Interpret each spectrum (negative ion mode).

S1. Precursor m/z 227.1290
78.959(18%)
79.957(9%)
104.000(4%)
130.984(19%)
147.082(100%) "C10H11O- loss of C2H8O3"
148.084(7%)
183.139(12%) "C11H19O2- loss of CO2"
191.132(5%)
What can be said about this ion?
C12H19O4-; most likely C12H20O4 as [M-H]-. No structure assigned. The spectrum may be mixed. RT 10.5 min. Collision energy 40.

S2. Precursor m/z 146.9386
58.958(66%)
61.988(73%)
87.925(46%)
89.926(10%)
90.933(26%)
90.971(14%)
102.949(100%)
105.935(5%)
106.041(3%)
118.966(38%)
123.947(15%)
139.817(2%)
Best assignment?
Likely inorganic or metal-containing ion. RT 10.6 min. Collision energy 40.

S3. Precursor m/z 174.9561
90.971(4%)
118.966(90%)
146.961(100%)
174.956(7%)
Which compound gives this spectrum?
Probably not a sample metabolite as such: calcium adduct ion, CaC3H3O6-. RT 10.5 min. Collision energy 40.

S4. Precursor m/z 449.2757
54.146(9%)
59.301(10%)
69.780(11%)
72.885(11%)
129.445(11%)
241.007(10%)
322.584(11%)
329.232(100%) "C18H33O5-"
Best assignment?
Tentative composition C22H41O9-. RT 10.6 min. Collision energy 40.

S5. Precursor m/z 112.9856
68.995(100%) "CF3- loss of CO2"
112.986(4%) "C2F3O2- (precursor)"
What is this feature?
[M-H]- of C2HF3O2, probably Trifluoroacetic acid, O=C(O)C(F)(F)F. RT 10.5 min. Collision energy 40.
Ranked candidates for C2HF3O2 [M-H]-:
  Trifluoroacetic acid, O=C(O)C(F)(F)F (0.81)
  not listed (0.19)

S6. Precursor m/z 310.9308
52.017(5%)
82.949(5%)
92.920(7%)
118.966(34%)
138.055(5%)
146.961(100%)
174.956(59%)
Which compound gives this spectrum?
Likely inorganic or metal-containing ion. A better scan would help confirm this. RT 10.5 min. Collision energy 40.

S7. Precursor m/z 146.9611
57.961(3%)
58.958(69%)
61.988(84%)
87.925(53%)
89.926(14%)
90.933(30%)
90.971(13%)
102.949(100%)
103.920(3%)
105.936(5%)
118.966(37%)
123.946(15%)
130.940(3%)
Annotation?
Likely inorganic or metal-containing ion. The spectrum may be mixed. RT 10.7 min. Collision energy 40.

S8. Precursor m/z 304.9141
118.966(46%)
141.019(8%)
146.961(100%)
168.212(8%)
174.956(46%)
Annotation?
Likely inorganic or metal-containing ion. A better scan would help confirm this. RT 10.8 min. Collision energy 40.

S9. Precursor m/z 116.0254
72.934(7%)
74.024(17%)
87.918(7%)
89.014(64%)
90.010(9%) "C4N3- loss of C2H2"
98.024(12%)
99.925(8%)
114.087(7%)
116.025(100%) "C6H2N3- (precursor)"
Identity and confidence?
C6H2N3-; most likely C6H3N3 as [M-H]-. No structure assigned. A better scan would help confirm this. RT 10.7 min. Collision energy 40.

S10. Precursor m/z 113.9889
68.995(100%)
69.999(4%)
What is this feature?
[M-H]- of C2HF3O2, probably Trifluoroacetic acid, O=C(O)C(F)(F)F. Likely class: Carboxylic acids and derivatives. The selected precursor is its M+1 isotope peak. RT 10.7 min. Collision energy 40.

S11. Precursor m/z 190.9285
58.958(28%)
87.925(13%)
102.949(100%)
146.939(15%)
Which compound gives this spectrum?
Likely inorganic or metal-containing ion. RT 10.7 min. Collision energy 40.

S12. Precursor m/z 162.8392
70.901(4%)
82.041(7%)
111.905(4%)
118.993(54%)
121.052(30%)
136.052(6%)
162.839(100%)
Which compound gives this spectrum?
No annotation. RT 10.6 min. Collision energy 40.

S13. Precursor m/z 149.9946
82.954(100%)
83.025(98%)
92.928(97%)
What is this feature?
Likely inorganic or metal-containing ion. RT 10.7 min. Collision energy 40.

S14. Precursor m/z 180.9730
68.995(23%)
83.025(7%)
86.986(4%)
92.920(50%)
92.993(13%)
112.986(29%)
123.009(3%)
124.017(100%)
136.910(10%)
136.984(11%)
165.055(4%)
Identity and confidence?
Ion formula C3HF3NaO4-; adduct and structure open. Another ion of the same compound would help confirm this. The spectrum may be mixed. RT 10.5 min. Collision energy 40.

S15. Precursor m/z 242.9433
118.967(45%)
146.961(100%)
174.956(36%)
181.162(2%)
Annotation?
Likely inorganic or metal-containing ion. RT 10.6 min. Collision energy 40.

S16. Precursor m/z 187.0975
91.936(11%)
115.076(23%) "C6H11O2- loss of C3H4O2"
125.097(14%) "C8H13O- loss of CH2O3"
143.108(100%) "C8H15O2- loss of CO2"
187.098(14%) "C9H15O4- (precursor)"
Annotation?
C9H15O4-; most likely C9H16O4 as [M-H]-. No structure assigned. RT 10.6 min. Collision energy 40.
Ranked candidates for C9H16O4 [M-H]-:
  2-(4-methylpentyl)propanedioic acid, CC(C)CCCC(C(=O)O)C(=O)O (0.06)
  2,4-Dimethylpimelic acid, CC(CCC(=O)O)CC(C)C(=O)O (0.05)
  2,2-dipropylpropanedioic acid, CCCC(CCC)(C(=O)O)C(=O)O (0.04)
  not listed (0.85)

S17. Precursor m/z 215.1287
79.957(25%)
135.045(36%) "C8H7O2- loss of C3H12O2"
153.128(45%) "C10H17O- loss of CH2O3"
215.128(100%) "C11H19O4- (precursor)"
Identity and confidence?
C11H19O4-; most likely C11H20O4 as [M-H]-. No structure assigned. Likely class: Fatty Acyls. RT 10.5 min. Collision energy 40.
Ranked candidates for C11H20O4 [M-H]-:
  Undecanedioic acid, O=C(O)CCCCCCCCCC(=O)O (0.36)
  not listed (0.64)

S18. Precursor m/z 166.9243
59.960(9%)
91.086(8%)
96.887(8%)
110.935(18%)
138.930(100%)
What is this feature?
Likely inorganic or metal-containing ion. A better scan would help confirm this. RT 10.7 min. Collision energy 40.

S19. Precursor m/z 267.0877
65.465(53%)
93.579(56%)
158.036(79%) "C10H6O2-•"
181.088(100%) "C10H13O3- loss of C3H2O3"
222.671(60%)
What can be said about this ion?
Tentative composition C13H15O6-. A better scan would help confirm this. RT 10.7 min. Collision energy 40.
Ranked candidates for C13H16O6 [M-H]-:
  3-(3,4-dimethoxyphenyl)pentanedioic acid, COc1ccc(C(CC(=O)O)CC(=O)O)cc1OC (0.23)
  not listed (0.77)

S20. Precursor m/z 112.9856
68.995(100%) "CF3- loss of CO2"
112.986(4%) "C2F3O2- (precursor)"
Annotation?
[M-H]- of C2HF3O2, probably Trifluoroacetic acid, O=C(O)C(F)(F)F. A better scan would help confirm this. RT 10.7 min. Collision energy 40.
Ranked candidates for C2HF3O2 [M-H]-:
  Trifluoroacetic acid, O=C(O)C(F)(F)F (0.77)
  not listed (0.23)

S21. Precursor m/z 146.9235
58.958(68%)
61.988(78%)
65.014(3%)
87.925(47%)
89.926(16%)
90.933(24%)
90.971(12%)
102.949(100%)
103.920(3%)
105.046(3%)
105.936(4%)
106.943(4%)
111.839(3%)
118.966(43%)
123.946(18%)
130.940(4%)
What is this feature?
Likely inorganic or metal-containing ion. The spectrum may be mixed. RT 10.6 min. Collision energy 40.

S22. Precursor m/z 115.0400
52.994(4%)
68.995(31%)
69.999(10%)
71.050(100%) "C4H7O- loss of CO2"
97.029(6%) "C5H5O2- loss of H2O"
115.040(28%) "C5H7O3- (precursor)"
Identity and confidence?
Tentatively Levulinic acid, CC(=O)CCC(=O)O (C5H8O3, [M-H]-). RT 10.7 min. Collision energy 40.
Ranked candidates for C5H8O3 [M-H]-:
  Levulinic acid, CC(=O)CCC(=O)O (0.50)
  5-oxopentanoate, O=CCCCC(=O)O (0.08)
  not listed (0.42)

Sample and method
Organism or sample type: Canis lupus familiaris
Instrument: Thermo Q Exactive Orbitrap
Material: serum
This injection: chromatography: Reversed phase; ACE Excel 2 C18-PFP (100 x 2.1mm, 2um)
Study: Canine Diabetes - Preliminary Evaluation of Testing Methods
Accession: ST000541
